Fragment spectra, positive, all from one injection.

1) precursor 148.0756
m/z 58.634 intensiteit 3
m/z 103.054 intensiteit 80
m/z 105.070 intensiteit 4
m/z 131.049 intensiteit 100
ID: The ion is C9H10NO+. Class: Cinnamic acids and derivatives. (p = 1.00).
Fragment ions: m/z 131.049 C9H7O+ loss of NH3; m/z 103.054 C8H7+ loss of CH3NO

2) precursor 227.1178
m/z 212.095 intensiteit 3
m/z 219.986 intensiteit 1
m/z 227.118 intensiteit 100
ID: The ion is C14H15N2O+. A better scan would help confirm this. (p = 0.98).
Fragment ions: m/z 227.118 C14H15N2O+ (precursor); m/z 212.095 C13H12N2O+•

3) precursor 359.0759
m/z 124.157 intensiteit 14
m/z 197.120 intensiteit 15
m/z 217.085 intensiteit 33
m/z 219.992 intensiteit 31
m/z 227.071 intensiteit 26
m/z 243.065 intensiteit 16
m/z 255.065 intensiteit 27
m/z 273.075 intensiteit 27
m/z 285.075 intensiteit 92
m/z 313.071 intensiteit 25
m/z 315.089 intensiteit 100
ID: The ion is C18H15O8+. (p = 1.00).
Fragment ions: m/z 313.071 C17H13O6+ loss of CH2O2; m/z 285.075 C16H13O5+ loss of C2H2O3; m/z 273.075 C15H13O5+ loss of C3H2O3; m/z 255.065 C15H11O4+ loss of C3H4O4; m/z 243.065 C14H11O4+ loss of C4H4O4; m/z 227.071 C14H11O3+ loss of C4H4O5

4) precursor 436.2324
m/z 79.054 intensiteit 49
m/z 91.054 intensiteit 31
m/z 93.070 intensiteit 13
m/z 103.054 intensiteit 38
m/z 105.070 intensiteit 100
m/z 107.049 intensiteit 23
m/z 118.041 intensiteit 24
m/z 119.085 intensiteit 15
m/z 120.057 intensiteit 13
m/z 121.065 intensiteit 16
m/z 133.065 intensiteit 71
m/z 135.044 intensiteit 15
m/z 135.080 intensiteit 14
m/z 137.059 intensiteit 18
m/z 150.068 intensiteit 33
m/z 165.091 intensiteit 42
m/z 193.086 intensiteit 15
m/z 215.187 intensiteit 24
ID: [M+NH4]+ of C23H30O7; best candidate, uncertain: CC=Cc1cc(OC)c(OC(C)C(O)c2cc(OC)c(OC)c(OC)c2)c(OC)c1. (p = 0.57).
Candidates for C23H30O7 [M+NH4]+, with the chance of each: CC=Cc1cc(OC)c(OC(C)C(O)c2cc(OC)c(OC)c(OC)c2)c(OC)c1: 0.57; not listed: 0.43
Fragment ions: m/z 193.086 C11H13O3+; m/z 165.091 C10H13O2+; m/z 150.068 C9H10O2+•; m/z 137.059 C8H9O2+; m/z 135.080 C9H11O+; m/z 135.044 C8H7O2+; m/z 133.065 C9H9O+; m/z 121.065 C8H9O+; m/z 120.057 C8H8O+•; m/z 119.085 C9H11+; m/z 118.041 C8H6O+•; m/z 107.049 C7H7O+; m/z 105.070 C8H9+; m/z 103.054 C8H7+; m/z 93.070 C7H9+; m/z 91.054 C7H7+; m/z 79.054 C6H7+

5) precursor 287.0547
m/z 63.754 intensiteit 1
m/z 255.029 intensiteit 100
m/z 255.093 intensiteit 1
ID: Tentative composition C15H11O6+. A better scan would help confirm this. (p = 0.84).

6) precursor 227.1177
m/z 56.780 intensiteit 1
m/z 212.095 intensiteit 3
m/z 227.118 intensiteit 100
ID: The ion is C14H15N2O+. A better scan would help confirm this. (p = 0.98).
Fragment ions: m/z 227.118 C14H15N2O+ (precursor); m/z 212.095 C13H12N2O+•

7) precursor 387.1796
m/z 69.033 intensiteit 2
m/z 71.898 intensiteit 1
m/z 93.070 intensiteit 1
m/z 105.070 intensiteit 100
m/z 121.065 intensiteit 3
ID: [M+H]+ of C22H26O6; best candidate, uncertain: Cc1ccc(C2OC3COC(c4ccc(C)cc4)OC3C(C(O)CO)O2)cc1. (p = 0.66).
Candidates for C22H26O6 [M+H]+, with the chance of each: Cc1ccc(C2OC3COC(c4ccc(C)cc4)OC3C(C(O)CO)O2)cc1: 0.66; Cc1ccccc1C1OC2COC(c3ccccc3C)OC2C(C(O)CO)O1: 0.03; not listed: 0.31
Fragment ions: m/z 105.070 C8H9+

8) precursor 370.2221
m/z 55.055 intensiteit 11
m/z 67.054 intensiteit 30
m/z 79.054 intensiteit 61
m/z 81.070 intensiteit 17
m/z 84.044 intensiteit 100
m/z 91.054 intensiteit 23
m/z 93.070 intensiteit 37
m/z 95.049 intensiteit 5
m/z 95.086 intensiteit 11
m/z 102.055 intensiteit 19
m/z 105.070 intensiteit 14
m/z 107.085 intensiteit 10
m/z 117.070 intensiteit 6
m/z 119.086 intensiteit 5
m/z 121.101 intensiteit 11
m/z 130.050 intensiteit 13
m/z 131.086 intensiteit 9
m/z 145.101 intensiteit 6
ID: Likely formula C19H31NO6 ([M+H]+, ion C19H32NO6+). Class: Carboxylic acids and derivatives. (p = 0.85).
Fragment ions: m/z 145.101 C11H13+; m/z 131.086 C10H11+; m/z 130.050 C5H8NO3+; m/z 121.101 C9H13+; m/z 119.086 C9H11+; m/z 117.070 C9H9+; m/z 107.085 C8H11+; m/z 105.070 C8H9+; m/z 102.055 C4H8NO2+; m/z 95.086 C7H11+; m/z 95.049 C6H7O+; m/z 93.070 C7H9+; m/z 91.054 C7H7+; m/z 84.044 C4H6NO+; m/z 81.070 C6H9+; m/z 79.054 C6H7+; m/z 67.054 C5H7+; m/z 55.055 C4H7+
